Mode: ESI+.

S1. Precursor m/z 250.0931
MAIN PEAKS, above 15% of base peak at m/z 136.0618 [C5H6N5+], 250.0931 [C10H12N5O3+ precursor].
OTHER PEAKS, below 15% at m/z 56.9654, 70.0654 [C4H8N+], 72.0810, 74.0602, 84.0444, 84.0809, 85.0285, 86.0965, 97.0284, 110.0714, 120.0809, 130.0139, 137.0659, 150.0588, 162.0777, 173.1143, 178.0723, 188.9240, 222.0446, 240.0546.
Assignment: The ion is C10H12N5O3+. Retention 0.4 min.
Ranked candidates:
Adenosine, Nc1ncnc2c1ncn2C1OC(CO)C(O)C1O as [M+H-H2O]+ 30%
Nc1ncnc2c1ncn2C1OC(CO)=CC1O as [M+H]+ 7%
5-(6-aminopurin-9-yl)-3-hydroxyoxolane-2-carbaldehyde, Nc1ncnc2c1ncn2C1CC(O)C(C=O)O1 as [M+H]+ 5%
other 58%

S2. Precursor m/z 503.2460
MAIN PEAKS, above 15% of base peak at m/z 86.0965 [C5H12N+], 129.1025 [C6H13N2O+], 159.0767 [C6H11N2O3+], 187.0716 [C7H11N2O4+], 300.1541 [C11H20N6O4+•].
OTHER PEAKS, below 15% at m/z 63.0915, 67.0506, 70.0655 [C4H8N+], 72.0810 [C4H10N+], 78.0929, 84.0449 [C4H6NO+], 84.0809 [C5H10N+], 100.0449, 102.0549 [C4H8NO2+], 113.1004, 113.1081, 133.0608 [C4H9N2O3+], 185.1278, 204.0976 [C7H14N3O4+], 238.7724.
Assignment: Best ion formula, uncertain: C20H35N6O9+. This ion alone may not settle the call. Retention 0.5 min.

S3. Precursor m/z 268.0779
MAIN PEAKS, above 15% of base peak at m/z 120.0807 [C8H10N+], 136.0618, 137.0456 [C5H13S2+], 147.0587 [C5H11N2OS+], 268.0785 [C8H18N3O3S2+ precursor].
OTHER PEAKS, below 15% at m/z 53.9314, 70.0654 [C4H8N+], 71.0607 [C3H7N2+], 75.0337, 77.0056 [C2H5OS+], 79.9424, 84.0444, 84.0815, 86.0968, 110.0718 [C5H8N3+], 118.0318 [C4H8NOS+], 149.0744 [C5H13N2OS+], 151.9835 [C3H6NO2S2+], 250.8808.
Assignment: C8H18N3O3S2+; most likely C8H17N3O3S2 as [M+H]+. No structure assigned. Class: Carboxylic acids and derivatives. This scan alone may not settle the call. Retention 0.5 min.
Ranked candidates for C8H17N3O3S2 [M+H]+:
NCCC(=O)NCCSSCC(N)C(=O)O (in silico) 17%
other 83%

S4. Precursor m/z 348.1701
MAIN PEAKS, above 15% of base peak at m/z 60.0561, 70.0654 [C4H8N+], 72.0810 [C4H10N+], 84.0445 [C4H6NO+], 84.0809 [C5H10N+], 86.0966 [C5H12N+], 98.0601 [C5H8NO+], 104.0530 [C4H10NS+], 116.0705 [C5H10NO2+], 136.0619 [C5H6N5+], 146.0633 [C6H12NOS+], 158.0925 [C6H12N3O2+], 175.1189 [C6H15N4O2+], 348.1703 [C13H26N5O4S+ precursor].
OTHER PEAKS, below 15% at m/z 56.0500 [C3H6N+], 110.0714 [C5H8N3+], 112.0867 [C5H10N3+], 115.0867 [C5H11N2O+], 129.1018 [C6H13N2O+], 130.0502 [C5H8NO3+], 130.0873, 130.0974 [C5H12N3O+], 159.0754, 173.1284 [C8H17N2O2+], 174.0584 [C7H12NO2S+], 243.1353, 330.1596 [C13H24N5O3S+ (H2O lost)], 342.3704.
Assignment: Best ion formula, uncertain: C13H26N5O4S+. Retention 0.5 min.

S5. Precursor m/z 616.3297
MAIN PEAKS, above 15% of base peak at m/z 70.0654 [C4H8N+], 129.1024 [C6H13N2O+], 147.1128 [C6H15N2O2+], 169.0611 [C7H9N2O3+], 169.1337 [C9H17N2O+], 616.3324 [C26H46N7O10+ precursor].
OTHER PEAKS, below 15% at m/z 56.0781, 60.0449 [C2H6NO+], 83.0274, 84.0809 [C5H10N+], 96.0054, 130.0859 [C6H12NO2+], 163.8805, 197.1288 [C10H17N2O2+], 203.2029, 246.1078 [C9H16N3O5+], 256.0931 [C10H14N3O5+], 274.1044, 348.1634 [C11H22N7O6+], 429.2517, 472.5193.
Assignment: C26H46N7O10+; most likely C26H45N7O10 as [M+H]+. No structure assigned. Class: Polypeptides. Retention 0.5 min.
Ranked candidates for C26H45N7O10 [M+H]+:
CC(=O)NC(CO)C(=O)NCC(=O)NC(CO)C(=O)N1CCCC1C(=O)NC(C(=O)NC(CCCCN)C(=O)O)C(C)C (in silico) 20%
other 80%

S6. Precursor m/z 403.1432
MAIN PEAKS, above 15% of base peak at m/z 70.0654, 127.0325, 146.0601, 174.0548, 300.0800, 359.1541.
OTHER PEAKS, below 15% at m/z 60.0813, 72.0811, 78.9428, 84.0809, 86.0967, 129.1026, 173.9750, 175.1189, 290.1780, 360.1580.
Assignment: Candidate ion formulas, none certain: C19H23N4O4S+, score 0.84. The first would be C19H22N4O4S as [M+H]+. Under C19H23N4O4S+: main product ions: 359.1541 C18H23N4O2S+, 300.0800 C15H14N3O2S+, 175.1189 C6H15N4O2+, 174.0548 C10H8NO2+, 146.0601 C9H8NO+, 129.1026 C6H13N2O+, 127.0325 C5H7N2S+, 86.0967 C5H12N+, 84.0809 C5H10N+, 72.0811 C4H10N+, 70.0654 C4H8N+, 60.0813 C3H10N+. Neutral losses: CO2 to 359.1541. Retention 0.5 min.

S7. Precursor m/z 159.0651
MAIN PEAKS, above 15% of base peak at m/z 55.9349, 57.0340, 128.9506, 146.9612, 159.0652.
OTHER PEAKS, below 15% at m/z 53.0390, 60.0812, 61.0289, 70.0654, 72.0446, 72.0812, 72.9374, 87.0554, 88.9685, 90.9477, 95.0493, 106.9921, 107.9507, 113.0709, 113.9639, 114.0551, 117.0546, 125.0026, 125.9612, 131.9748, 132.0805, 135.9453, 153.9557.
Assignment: Neutral losses: C2H2O to 117.0546. Small ions: 117.0546 C5H9O3+, 114.0551 C5H8NO2+, 61.0289 C2H5O2+, 57.0340 C3H5O+. Retention 0.6 min.

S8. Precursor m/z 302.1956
MAIN PEAKS, above 15% of base peak at m/z 102.0913 [C5H12NO+], 123.1168 [C9H15+], 302.1966 [C15H28NO5+ precursor].
OTHER PEAKS, below 15% at m/z 57.0128, 60.0450, 67.9617, 70.0655 [C4H8N+], 72.0811 [C4H10N+], 81.0700, 84.0811 [C5H10N+], 86.0965 [C5H12N+], 110.0716, 128.1068, 129.1018, 129.9701, 159.0648 [C7H11O4+].
Assignment: Tentatively CC1(C)CC(OC(=O)CCC(=O)O)CC(C)(C)N1CCO (C15H27NO5, [M+H]+). Retention 0.6 min.
Ranked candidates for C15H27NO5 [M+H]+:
CC1(C)CC(OC(=O)CCC(=O)O)CC(C)(C)N1CCO 62%
CC1(C)CC(O)CC(C)(C)N1CCOC(=O)CCC(=O)O 5%
CCON1C(C)(C)CC(OC(=O)CCC(=O)O)CC1(C)C 4%
CC(O)N1C(C)(C)CC(OC(=O)CCC(=O)O)CC1(C)C 3%
other 26%

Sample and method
Organism or sample type: Mus musculus
Acquired on: Q Exactive
Material: ileum
Method: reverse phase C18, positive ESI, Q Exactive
Extract: methanol-water (1:1)
Dataset: ABX 3D Mouse Plates 1-16
